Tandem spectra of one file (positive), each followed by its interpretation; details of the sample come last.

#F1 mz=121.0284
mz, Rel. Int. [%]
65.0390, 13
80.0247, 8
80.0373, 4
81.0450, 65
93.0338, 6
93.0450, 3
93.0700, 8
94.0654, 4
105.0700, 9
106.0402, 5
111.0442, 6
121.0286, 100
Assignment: Ion formula C7H5O2+; adduct and structure open. A better scan would help confirm this. Elutes at 9.0 min.

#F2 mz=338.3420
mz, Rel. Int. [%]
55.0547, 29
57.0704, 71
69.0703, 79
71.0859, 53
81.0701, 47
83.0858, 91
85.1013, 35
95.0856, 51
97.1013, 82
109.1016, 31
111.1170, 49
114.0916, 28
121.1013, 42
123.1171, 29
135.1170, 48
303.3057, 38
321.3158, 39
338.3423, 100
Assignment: C22H44NO+; most likely C22H43NO as [M+H]+. No structure assigned. Elutes at 9.0 min.
Peaks:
338.3423 C22H44NO+ precursor
321.3158 C22H41O+
303.3057 C22H39+
135.1170 C10H15+
123.1171 C9H15+
121.1013 C9H13+
114.0916 C6H12NO+
111.1170 C8H15+
109.1016 C8H13+
97.1013 C7H13+
95.0856 C7H11+
85.1013 C6H13+
83.0858 C6H11+
81.0701 C6H9+
71.0859 C5H11+
69.0703 C5H9+
57.0704 C4H9+
55.0547 C4H7+

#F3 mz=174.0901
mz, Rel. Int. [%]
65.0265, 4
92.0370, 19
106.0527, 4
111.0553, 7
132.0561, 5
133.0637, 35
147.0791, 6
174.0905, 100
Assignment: Losses from the precursor: HCN to 147.0791. Small ions: 132.0561 C7H6N3+. Elutes at 9.0 min.

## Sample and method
Mass spectrometer: Q Exactive
Study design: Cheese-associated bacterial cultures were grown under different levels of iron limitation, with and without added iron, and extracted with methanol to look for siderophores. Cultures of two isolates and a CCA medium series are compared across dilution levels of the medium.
Sample metadata: run type: standard
Title: Cheese culture extracts 20190516
MassIVE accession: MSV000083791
